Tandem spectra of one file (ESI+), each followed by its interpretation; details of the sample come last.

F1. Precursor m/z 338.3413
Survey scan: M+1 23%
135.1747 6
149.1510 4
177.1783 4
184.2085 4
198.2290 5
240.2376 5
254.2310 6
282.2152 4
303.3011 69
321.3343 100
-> Ion formula C22H44NO+; adduct and structure open. This scan alone may not settle the call. Some main peaks are unassigned, so the spectrum may be mixed. Eluted at 2441 s. Collision energy 35.

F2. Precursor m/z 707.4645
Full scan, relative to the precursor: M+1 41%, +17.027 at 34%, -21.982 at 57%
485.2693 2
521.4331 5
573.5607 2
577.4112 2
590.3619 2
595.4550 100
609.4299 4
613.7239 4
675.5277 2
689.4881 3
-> Best ion formula, uncertain: C38H69NaO8P+. Another ion of the same compound would help confirm this. Eluted at 2461 s. Collision energy 35.

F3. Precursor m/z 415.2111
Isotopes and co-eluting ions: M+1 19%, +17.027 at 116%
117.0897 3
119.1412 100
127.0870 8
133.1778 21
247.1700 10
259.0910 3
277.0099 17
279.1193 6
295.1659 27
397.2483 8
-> Best ion formula, uncertain: C24H31O6+. Another ion of the same compound would help confirm this. Some main peaks are unassigned, so the spectrum may be mixed. Eluted at 2428 s. Collision energy 35.

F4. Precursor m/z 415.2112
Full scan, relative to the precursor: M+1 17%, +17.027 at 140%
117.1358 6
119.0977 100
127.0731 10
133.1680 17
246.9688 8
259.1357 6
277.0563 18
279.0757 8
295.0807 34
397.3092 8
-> Best ion formula, uncertain: C24H31O6+. Another ion of the same compound would help confirm this. Some main peaks are unassigned, so the spectrum may be mixed. Eluted at 2426 s. Collision energy 35.

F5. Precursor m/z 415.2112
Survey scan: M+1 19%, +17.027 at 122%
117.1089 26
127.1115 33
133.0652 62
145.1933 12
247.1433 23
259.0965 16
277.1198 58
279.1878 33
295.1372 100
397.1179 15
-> Best ion formula, uncertain: C24H31O6+. Another ion of the same compound would help confirm this. Some main peaks are unassigned, so the spectrum may be mixed. Eluted at 2433 s. Collision energy 35.

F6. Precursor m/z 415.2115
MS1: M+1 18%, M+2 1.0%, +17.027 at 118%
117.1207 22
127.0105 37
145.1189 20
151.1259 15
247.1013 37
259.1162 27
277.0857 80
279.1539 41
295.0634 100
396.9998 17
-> Best ion formula, uncertain: C24H31O6+. Another ion of the same compound would help confirm this. Some main peaks are unassigned, so the spectrum may be mixed. Eluted at 2431 s. Collision energy 35.

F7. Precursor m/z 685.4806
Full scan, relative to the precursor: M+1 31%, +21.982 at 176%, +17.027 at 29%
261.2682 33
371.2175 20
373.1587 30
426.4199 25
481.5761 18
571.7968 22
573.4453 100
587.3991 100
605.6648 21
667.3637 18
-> Best ion formula, uncertain: C38H70O8P+. This scan alone may not settle the call. Eluted at 2460 s. Collision energy 35.

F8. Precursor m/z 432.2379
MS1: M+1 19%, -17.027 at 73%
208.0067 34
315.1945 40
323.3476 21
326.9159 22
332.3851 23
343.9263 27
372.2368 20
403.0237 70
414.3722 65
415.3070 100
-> Best ion formula, uncertain: C24H34NO6+. This scan alone may not settle the call. Some main peaks are unassigned, so the spectrum may be mixed. Eluted at 2439 s. Collision energy 35.

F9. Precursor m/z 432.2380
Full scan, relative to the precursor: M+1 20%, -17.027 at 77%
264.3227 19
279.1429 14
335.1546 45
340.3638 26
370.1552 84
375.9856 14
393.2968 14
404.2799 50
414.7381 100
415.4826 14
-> Best ion formula, uncertain: C24H34NO6+. This scan alone may not settle the call. Some main peaks are unassigned, so the spectrum may be mixed. Eluted at 2436 s. Collision energy 35.

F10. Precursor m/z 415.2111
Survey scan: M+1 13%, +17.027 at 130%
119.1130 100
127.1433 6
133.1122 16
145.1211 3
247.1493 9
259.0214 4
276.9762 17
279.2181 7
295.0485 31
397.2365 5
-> Best ion formula, uncertain: C24H31O6+. Another ion of the same compound would help confirm this. Some main peaks are unassigned, so the spectrum may be mixed. Eluted at 2437 s. Collision energy 35.

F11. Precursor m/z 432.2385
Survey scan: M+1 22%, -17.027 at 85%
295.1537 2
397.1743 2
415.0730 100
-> Best ion formula, uncertain: C24H34NO6+. This scan alone may not settle the call. Some main peaks are unassigned, so the spectrum may be mixed. Eluted at 2431 s. Collision energy 35.

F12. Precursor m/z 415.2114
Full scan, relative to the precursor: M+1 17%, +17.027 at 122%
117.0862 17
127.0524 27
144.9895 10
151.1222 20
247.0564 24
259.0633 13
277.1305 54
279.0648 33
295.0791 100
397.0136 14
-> Best ion formula, uncertain: C24H31O6+. Another ion of the same compound would help confirm this. Some main peaks are unassigned, so the spectrum may be mixed. Eluted at 2435 s. Collision energy 35.

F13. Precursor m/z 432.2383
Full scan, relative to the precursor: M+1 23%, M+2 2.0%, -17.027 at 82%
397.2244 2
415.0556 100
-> Best ion formula, uncertain: C24H34NO6+. This scan alone may not settle the call. Some main peaks are unassigned, so the spectrum may be mixed. Eluted at 2435 s. Collision energy 35.

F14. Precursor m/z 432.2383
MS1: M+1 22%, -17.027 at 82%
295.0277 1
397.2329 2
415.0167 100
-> Best ion formula, uncertain: C24H34NO6+. This scan alone may not settle the call. Some main peaks are unassigned, so the spectrum may be mixed. Eluted at 2433 s. Collision energy 35.

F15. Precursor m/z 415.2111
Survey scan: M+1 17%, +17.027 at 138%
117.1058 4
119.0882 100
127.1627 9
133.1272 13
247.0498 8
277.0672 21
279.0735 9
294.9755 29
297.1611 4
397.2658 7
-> Best ion formula, uncertain: C24H31O6+. Another ion of the same compound would help confirm this. Some main peaks are unassigned, so the spectrum may be mixed. Eluted at 2439 s. Collision energy 35.

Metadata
Source given for the study: Brassica oleracea var. capitata
Instrument: LTQ-FT (Thermo Fisher Scientific)
Run details: organism: Brassica oleracea var. capitata; cultivar: Kinkei201gou; tissue: leaf
Project: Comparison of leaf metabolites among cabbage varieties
